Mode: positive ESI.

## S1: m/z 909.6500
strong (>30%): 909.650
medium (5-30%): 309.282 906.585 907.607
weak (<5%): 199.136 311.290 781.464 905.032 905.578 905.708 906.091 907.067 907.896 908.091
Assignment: Best ion formula, uncertain: C46H94NaO15+. This ion alone may not settle the call. Retention 490 s.

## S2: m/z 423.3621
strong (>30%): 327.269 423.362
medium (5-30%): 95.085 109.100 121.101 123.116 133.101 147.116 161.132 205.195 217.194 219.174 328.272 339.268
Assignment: Likely formula C30H46O ([M+H]+, ion C30H47O+). Retention 491 s.
Peaks:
- 95.085 = C7H11+
- 109.100 = C8H13+
- 121.101 = C9H13+
- 123.116 = C9H15+
- 133.101 = C10H13+
- 147.116 = C11H15+
- 161.132 = C12H17+
- 205.195 = C15H25+
- 217.194 = C16H25+
- 219.174 = C15H23O+
- 423.362 = C30H47O+ precursor

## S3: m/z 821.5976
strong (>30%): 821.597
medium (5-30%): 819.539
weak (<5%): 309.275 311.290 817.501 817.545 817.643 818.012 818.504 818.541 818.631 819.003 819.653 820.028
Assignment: Best ion formula, uncertain: C42H86NaO13+. This ion alone may not settle the call. Retention 491 s.

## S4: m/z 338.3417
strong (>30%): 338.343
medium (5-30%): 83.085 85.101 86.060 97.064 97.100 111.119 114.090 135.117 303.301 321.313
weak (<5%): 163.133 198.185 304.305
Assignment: Losses from the precursor: NH3 to 321.313. Ranked ion formulas (unconfirmed): C22H44NO+, score 0.86. If right, neutral C22H43NO, [M+H]+. Under C22H44NO+: peaks explained: 321.313 C22H41O+, 198.185 C12H24NO+, 135.117 C10H15+, 114.090 C6H12NO+, 97.100 C7H13+, 97.064 C6H9O+, 86.060 C4H8NO+, 85.101 C6H13+, 83.085 C6H11+. Retention 491 s.

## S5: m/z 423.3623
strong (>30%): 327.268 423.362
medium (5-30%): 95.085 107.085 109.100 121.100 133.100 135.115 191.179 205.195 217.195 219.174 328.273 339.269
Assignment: Likely formula C30H46O ([M+H]+, ion C30H47O+). Retention 492 s.
Peaks:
- 95.085 = C7H11+
- 107.085 = C8H11+
- 109.100 = C8H13+
- 121.100 = C9H13+
- 133.100 = C10H13+
- 135.115 = C10H15+
- 191.179 = C14H23+
- 205.195 = C15H25+
- 217.195 = C16H25+
- 219.174 = C15H23O+
- 423.362 = C30H47O+ precursor

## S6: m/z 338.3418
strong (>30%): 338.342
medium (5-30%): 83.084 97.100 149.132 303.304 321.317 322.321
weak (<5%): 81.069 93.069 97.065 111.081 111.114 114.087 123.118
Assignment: Composition C22H44NO+; not identified further. A better scan would help confirm this. Retention 492 s.

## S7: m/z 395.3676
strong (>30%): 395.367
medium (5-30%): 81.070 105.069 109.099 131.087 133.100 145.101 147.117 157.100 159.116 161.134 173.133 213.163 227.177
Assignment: Best ion formula, uncertain: C29H47+. Class: Steroids and steroid derivatives. Retention 492 s.
Ranked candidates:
- Ikshusterol, CCC(CCC(C)C1CCC2C3C(O)C=C4CC(O)CCC4(C)C3CCC12C)C(C)C as [M+H-2H2O]+: 0.19
- Stigmast-4-ene-3,6-diol, CCC(CCC(C)C1CCC2C3CC(O)C4=CC(O)CCC4(C)C3CCC12C)C(C)C as [M+H-2H2O]+: 0.04
- CCC(CCC(C)C1CCC2C3C=CC4=CC=CCC4(C)C3CCC12C)C(C)C as [M+H]+: 0.04
- none of these: 0.73
Peaks:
- 81.070 = C6H9+
- 105.069 = C8H9+
- 133.100 = C10H13+
- 145.101 = C11H13+
- 147.117 = C11H15+
- 157.100 = C12H13+
- 159.116 = C12H15+
- 173.133 = C13H17+
- 213.163 = C16H21+
- 395.367 = C29H47+ precursor

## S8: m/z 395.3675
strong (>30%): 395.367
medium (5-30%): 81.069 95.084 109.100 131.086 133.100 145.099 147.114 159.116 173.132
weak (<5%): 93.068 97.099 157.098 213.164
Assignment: Composition C29H47+; not identified further. A better scan would help confirm this. Retention 493 s.
Peaks:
- 81.069 = C6H9+
- 95.084 = C7H11+
- 109.100 = C8H13+
- 133.100 = C10H13+
- 159.116 = C12H15+
- 173.132 = C13H17+
- 213.164 = C16H21+
- 395.367 = C29H47+ precursor

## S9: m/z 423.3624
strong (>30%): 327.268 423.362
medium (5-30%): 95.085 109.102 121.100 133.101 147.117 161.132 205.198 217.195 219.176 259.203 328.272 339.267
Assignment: Likely formula C30H46O ([M+H]+, ion C30H47O+). Retention 493 s.
Peaks:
- 95.085 = C7H11+
- 109.102 = C8H13+
- 121.100 = C9H13+
- 133.101 = C10H13+
- 147.117 = C11H15+
- 161.132 = C12H17+
- 217.195 = C16H25+
- 327.268 = C23H35O+
- 339.267 = C24H35O+
- 423.362 = C30H47O+ precursor

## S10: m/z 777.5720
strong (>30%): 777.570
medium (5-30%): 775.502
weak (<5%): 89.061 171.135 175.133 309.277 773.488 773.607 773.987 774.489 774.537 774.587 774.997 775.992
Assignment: Best ion formula, uncertain: C40H82NaO12+. This ion alone may not settle the call. Retention 493 s.

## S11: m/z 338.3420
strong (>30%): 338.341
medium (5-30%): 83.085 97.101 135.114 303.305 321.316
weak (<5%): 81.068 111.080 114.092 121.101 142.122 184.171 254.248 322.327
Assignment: Composition C22H44NO+; not identified further. A better scan would help confirm this. Retention 494 s.

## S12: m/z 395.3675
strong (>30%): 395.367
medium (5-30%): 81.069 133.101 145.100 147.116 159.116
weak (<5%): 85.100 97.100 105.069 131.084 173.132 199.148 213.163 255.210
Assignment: Best ion formula, uncertain: C29H47+. Class: Steroids and steroid derivatives. Retention 494 s.
Ranked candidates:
- Ikshusterol, CCC(CCC(C)C1CCC2C3C(O)C=C4CC(O)CCC4(C)C3CCC12C)C(C)C as [M+H-2H2O]+: 0.19
- Stigmast-4-ene-3,6-diol, CCC(CCC(C)C1CCC2C3CC(O)C4=CC(O)CCC4(C)C3CCC12C)C(C)C as [M+H-2H2O]+: 0.04
- CCC(CCC(C)C1CCC2C3C=CC4=CC=CCC4(C)C3CCC12C)C(C)C as [M+H]+: 0.04
- none of these: 0.73
Peaks:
- 81.069 = C6H9+
- 85.100 = C6H13+
- 97.100 = C7H13+
- 105.069 = C8H9+
- 133.101 = C10H13+
- 145.100 = C11H13+
- 147.116 = C11H15+
- 159.116 = C12H15+
- 173.132 = C13H17+
- 199.148 = C15H19+
- 213.163 = C16H21+
- 255.210 = C19H27+
- 395.367 = C29H47+ precursor

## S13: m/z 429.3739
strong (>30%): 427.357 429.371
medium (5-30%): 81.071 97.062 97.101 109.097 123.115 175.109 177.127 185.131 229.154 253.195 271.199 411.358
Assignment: Composition C29H49O2+; not identified further. A better scan would help confirm this. Retention 495 s.

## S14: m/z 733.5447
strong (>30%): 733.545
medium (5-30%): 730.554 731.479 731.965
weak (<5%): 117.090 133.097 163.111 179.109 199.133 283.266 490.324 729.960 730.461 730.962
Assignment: Low-mass fragments fit 163.111 C11H15O+, 133.097 C5H13N2O2+. Retention 495 s.

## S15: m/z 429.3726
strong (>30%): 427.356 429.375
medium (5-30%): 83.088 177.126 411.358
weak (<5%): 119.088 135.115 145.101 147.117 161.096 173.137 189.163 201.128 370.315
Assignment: Ranked ion formulas (unconfirmed): C29H49O2+, score 0.93. Under C29H49O2+: main product ions: 189.163 C14H21+, 177.126 C12H17O+, 161.096 C11H13O+, 145.101 C11H13+. Retention 496 s.

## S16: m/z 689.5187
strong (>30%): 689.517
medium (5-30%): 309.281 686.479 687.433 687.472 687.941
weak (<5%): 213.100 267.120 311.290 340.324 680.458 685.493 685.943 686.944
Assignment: Best ion formula, uncertain: C36H74NaO10+. This ion alone may not settle the call. Retention 497 s.

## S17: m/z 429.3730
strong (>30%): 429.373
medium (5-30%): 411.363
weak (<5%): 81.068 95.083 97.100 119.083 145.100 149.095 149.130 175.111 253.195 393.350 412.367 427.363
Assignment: Best ion formula, uncertain: C29H49O2+. Retention 501 s.

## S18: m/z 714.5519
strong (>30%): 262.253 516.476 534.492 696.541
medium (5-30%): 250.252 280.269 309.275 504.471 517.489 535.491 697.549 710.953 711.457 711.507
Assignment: Likely formula C40H75NO9 ([M+H]+, ion C40H76NO9+). Class: Sphingolipids. A better scan would help confirm this. Retention 502 s.
Peaks:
- 250.252 = C17H32N+
- 262.253 = C18H32N+
- 516.476 = C34H62NO2+
- 696.541 = C40H74NO8+

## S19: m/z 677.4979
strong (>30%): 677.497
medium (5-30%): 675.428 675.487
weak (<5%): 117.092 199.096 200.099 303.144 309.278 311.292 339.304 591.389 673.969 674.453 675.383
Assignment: Best ion formula, uncertain: C40H69O8+. Retention 506 s.

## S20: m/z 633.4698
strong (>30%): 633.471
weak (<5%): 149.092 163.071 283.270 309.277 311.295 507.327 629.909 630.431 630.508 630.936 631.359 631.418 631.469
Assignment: Best ion formula, uncertain: C38H65O7+. A better scan would help confirm this. Retention 506 s.

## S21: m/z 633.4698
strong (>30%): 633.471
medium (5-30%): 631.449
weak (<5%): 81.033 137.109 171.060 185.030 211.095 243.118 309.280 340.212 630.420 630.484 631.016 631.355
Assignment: Best ion formula, uncertain: C38H65O7+. A better scan would help confirm this. Retention 507 s.

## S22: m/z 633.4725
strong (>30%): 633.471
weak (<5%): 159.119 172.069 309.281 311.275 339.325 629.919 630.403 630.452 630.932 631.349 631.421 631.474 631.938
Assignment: Best ion formula, uncertain: C38H65O7+. Retention 508 s.

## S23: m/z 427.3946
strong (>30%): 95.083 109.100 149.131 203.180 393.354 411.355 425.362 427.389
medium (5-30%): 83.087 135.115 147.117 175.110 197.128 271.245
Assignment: Composition C30H51O+; not identified further. A better scan would help confirm this. Much of the strong signal is not assigned to this ion. Retention 509 s.

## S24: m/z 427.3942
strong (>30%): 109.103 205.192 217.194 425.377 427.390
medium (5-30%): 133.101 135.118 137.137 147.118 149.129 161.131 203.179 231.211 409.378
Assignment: Composition C30H51O+; not identified further. Retention 510 s.

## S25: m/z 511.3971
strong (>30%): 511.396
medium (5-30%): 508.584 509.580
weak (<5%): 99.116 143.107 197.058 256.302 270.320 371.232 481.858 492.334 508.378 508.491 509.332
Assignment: Composition C28H56NaO6+; not identified further. This ion alone may not settle the call. Retention 511 s.

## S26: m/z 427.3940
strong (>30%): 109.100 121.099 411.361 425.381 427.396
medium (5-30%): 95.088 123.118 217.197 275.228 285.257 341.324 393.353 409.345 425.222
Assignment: No annotation. Retention 511 s.

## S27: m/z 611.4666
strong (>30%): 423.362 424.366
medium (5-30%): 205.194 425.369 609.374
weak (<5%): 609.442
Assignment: Likely formula C39H62O5 ([M+H]+, ion C39H63O5+). Class: Prenol lipids. A better scan would help confirm this. Retention 513 s.
Peaks:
- 205.194 = C15H25+
- 423.362 = C30H47O+

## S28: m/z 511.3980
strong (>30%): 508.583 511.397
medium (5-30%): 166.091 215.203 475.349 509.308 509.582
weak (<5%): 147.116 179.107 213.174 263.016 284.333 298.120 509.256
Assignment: Best ion formula, uncertain: C28H56NaO6+. This ion alone may not settle the call. Much of the strong signal is not assigned to this ion. Retention 513 s.

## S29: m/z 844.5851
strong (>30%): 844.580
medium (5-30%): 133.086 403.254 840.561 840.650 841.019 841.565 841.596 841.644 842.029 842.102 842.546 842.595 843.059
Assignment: Best ion formula, uncertain: C47H84NNaO8P+. This ion alone may not settle the call. Retention 517 s.
